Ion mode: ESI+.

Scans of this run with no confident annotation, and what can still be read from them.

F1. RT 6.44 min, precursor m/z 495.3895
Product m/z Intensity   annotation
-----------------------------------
85.1007     0.14        C6H13+
89.0592     0.78        C4H9O2+
99.1171     0.06        C7H15+
102.0676    0.09
127.1461    0.05
133.0865    1.00        C6H13O3+
134.0883    0.04
155.0972    0.06
169.1946    0.17        C12H25+
177.1118    0.45        C8H17O4+
178.1150    0.06
213.2243    0.22
221.1387    0.22        C10H21O5+
239.1499    0.06
257.2490    0.12
283.1738    0.04        C12H27O7+
284.1781    0.05
301.2730    0.19        C18H37O3+
327.2034    0.39
328.2037    0.05
486.3386    0.05
495.3871    0.56        precursor
Ion formula probably C26H55O8+. Another ion of the same compound would help confirm this. Estimated probability 0.90.

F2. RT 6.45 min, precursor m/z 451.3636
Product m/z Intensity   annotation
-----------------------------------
85.1019     0.32        C6H13+
89.0600     1.00
90.0630     0.09
99.1196     0.09
133.0846    0.79
134.0897    0.07
135.1031    0.06
169.1960    0.18
177.1115    0.62
195.1200    0.08
213.2229    0.14
221.1356    0.18
239.1499    0.18
240.1072    0.07
257.2478    0.37        C16H33O2+
265.1684    0.08
283.1792    0.64
284.1762    0.10
301.2726    0.07        C18H37O3+
408.3407    0.07
428.2751    0.07
451.3615    0.83        precursor
C24H51O7+; most likely C24H50O7 as [M+H]+. No structure assigned. This scan alone may not settle the call. Estimated probability 0.87.
Chance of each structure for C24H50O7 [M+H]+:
Hexaethylene glycol monododecyl ether, CCCCCCCCCCCCOCCOCCOCCOCCOCCOCCO, p=0.45
other, p=0.55

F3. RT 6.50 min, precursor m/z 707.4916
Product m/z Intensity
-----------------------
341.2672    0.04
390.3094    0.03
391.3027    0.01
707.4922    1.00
Ion formula probably C46H69NaO2P+. This scan alone may not settle the call.

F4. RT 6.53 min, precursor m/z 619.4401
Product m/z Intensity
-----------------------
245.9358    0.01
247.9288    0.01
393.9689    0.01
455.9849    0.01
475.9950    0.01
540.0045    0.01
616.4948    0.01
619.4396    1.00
Ion formula probably C31H64NaO10+. Another ion of the same compound would help confirm this.

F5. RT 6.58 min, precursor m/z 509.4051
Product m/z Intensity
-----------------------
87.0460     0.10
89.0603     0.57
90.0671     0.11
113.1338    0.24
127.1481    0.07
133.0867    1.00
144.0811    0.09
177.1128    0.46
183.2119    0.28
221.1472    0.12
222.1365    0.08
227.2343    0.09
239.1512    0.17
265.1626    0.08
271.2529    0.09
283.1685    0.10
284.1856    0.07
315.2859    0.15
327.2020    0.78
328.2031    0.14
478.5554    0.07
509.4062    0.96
Ion formula probably C27H57O8+. This scan alone may not settle the call.

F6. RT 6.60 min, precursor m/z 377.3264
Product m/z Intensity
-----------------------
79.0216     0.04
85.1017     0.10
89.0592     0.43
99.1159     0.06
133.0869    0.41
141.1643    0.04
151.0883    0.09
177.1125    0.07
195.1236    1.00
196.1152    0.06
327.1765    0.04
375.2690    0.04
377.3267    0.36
Ion formula probably C21H45O5+. This scan alone may not settle the call.

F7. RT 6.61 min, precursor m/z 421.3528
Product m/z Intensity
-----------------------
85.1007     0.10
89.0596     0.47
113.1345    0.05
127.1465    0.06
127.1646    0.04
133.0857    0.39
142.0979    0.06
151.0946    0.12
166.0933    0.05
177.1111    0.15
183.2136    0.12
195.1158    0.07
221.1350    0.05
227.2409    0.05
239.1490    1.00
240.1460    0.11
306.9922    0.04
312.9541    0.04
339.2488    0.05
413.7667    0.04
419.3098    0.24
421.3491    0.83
Ranked ion formulas (unconfirmed): C23H49O6+, score 0.64. The first would be C23H48O6 as [M+H]+. Under C23H49O6+: fragments: 239.1490 C10H23O6+, 85.1007 C6H13+. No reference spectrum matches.

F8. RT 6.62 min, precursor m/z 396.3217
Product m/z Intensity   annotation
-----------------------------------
95.0862     0.08        C7H11+
99.1192     0.05
113.0699    0.28        C5H9N2O+
130.0953    0.10
141.0647    0.69        C6H9N2O2+
142.0443    0.04
142.0653    0.07
158.0917    0.89        C6H12N3O2+
159.0905    0.07        C10H11N2+
184.0721    0.06        C7H10N3O3+
188.1048    0.04
195.1236    0.21
196.1255    0.09
247.9416    0.06
260.9449    0.05
296.1857    0.05
359.2142    0.05
368.3203    0.07
377.3279    0.16
378.3084    0.07
379.3433    0.06
396.3200    1.00        precursor
Ion formula probably C22H42N3O3+. This scan alone may not settle the call. Estimated probability 0.81.

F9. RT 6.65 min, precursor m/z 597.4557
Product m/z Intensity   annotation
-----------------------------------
85.1014     0.31        C6H13+
89.0600     0.78        C4H9O2+
99.1149     0.19
113.1320    0.09        C8H17+
133.0856    1.00        C6H13O3+
177.1122    0.35        C8H17O4+
178.1150    0.12
183.2119    0.67
206.9065    0.09
221.1439    0.15
222.1498    0.10
265.1670    0.28
271.2694    0.14
283.1739    0.10        C12H27O7+
284.1793    0.13
315.2853    0.14
327.2112    0.22
415.2545    0.62        C18H39O10+
416.2523    0.10
433.3685    0.10        C28H49O3+
553.4256    0.14
597.4569    0.96        precursor
Ion formula probably C31H65O10+. Estimated probability 0.60.
Chance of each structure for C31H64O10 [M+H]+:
CCCCCCCCCCCCCOCCOCCOCCOCCOCCOCCOCCOCCOCCO, p=0.08
CCCCCCCC(CCCCC)OCCOCCOCCOCCOCCOCCOCCOCCOCCO, p=0.07
other, p=0.85

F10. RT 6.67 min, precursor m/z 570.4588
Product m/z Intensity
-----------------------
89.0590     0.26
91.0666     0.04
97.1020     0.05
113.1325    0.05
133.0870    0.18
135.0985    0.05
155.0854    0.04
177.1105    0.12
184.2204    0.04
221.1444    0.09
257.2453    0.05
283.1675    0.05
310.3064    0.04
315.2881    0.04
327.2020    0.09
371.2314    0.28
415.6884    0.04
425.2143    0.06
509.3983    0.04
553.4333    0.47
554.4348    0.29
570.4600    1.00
Losses from the precursor: NH3 to 553.4333. Fragments with one fitting formula: 155.0854 C12H11+, 113.1325 C8H17+, 89.0590 C4H9O2+. Often a marker: 89.0590 (polyethylene glycol unit); isomers are possible. No confident formula. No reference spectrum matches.

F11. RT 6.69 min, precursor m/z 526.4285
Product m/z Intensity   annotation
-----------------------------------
85.1018     0.07        C6H13+
89.0605     0.41
133.0854    0.40
173.1339    0.07
177.1145    0.14
184.9956    0.07
190.1192    0.06
239.1508    0.10        C13H21NO3+•
251.0851    0.06
259.1455    0.06
278.1404    0.06
283.1736    0.06        C12H27O7+
315.2884    0.06
327.2019    0.50        C14H31O8+
328.2009    0.15
340.2150    0.07
391.2915    0.14
407.2672    0.09
505.3360    0.07
509.4066    0.70
510.3977    0.21        C26H56NO8+ loss of CH4
526.4291    1.00        precursor
Ion formula probably C27H60NO8+. This scan alone may not settle the call. Estimated probability 0.82.

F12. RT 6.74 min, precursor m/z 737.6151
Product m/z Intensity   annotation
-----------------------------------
114.0543    0.10        C5H8NO2+
131.0811    0.30        C5H11N2O2+
369.3105    1.00        C21H41N2O3+
370.3126    0.21
391.2932    0.05        C23H39N2O3+
735.4937    0.12
Ion formula probably C42H81N4O6+. Estimated probability 0.87.

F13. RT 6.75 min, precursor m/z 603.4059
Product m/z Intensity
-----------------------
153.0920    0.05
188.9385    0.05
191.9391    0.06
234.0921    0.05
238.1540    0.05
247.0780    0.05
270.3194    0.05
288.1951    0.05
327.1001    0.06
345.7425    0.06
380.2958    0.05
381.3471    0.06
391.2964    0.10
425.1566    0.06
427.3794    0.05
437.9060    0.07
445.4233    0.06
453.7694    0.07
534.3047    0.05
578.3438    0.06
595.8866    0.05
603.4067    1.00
Ion formula probably C30H60NaO10+. Another ion of the same compound would help confirm this.

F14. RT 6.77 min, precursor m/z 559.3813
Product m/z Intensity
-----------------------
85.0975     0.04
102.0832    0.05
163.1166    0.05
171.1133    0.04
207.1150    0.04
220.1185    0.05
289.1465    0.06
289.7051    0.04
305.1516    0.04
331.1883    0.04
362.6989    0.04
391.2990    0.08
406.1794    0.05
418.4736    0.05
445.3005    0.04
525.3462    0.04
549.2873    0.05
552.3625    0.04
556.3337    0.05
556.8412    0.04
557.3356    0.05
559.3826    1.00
Ion formula probably C28H56NaO9+. This scan alone may not settle the call.

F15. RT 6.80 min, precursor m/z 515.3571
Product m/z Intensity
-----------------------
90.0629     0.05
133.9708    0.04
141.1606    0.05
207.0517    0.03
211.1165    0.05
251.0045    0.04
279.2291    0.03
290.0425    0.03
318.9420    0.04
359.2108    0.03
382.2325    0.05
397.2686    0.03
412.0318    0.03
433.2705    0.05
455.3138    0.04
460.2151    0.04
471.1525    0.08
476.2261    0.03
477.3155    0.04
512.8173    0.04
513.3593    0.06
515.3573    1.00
Ion formula probably C26H52NaO8+. This scan alone may not settle the call.
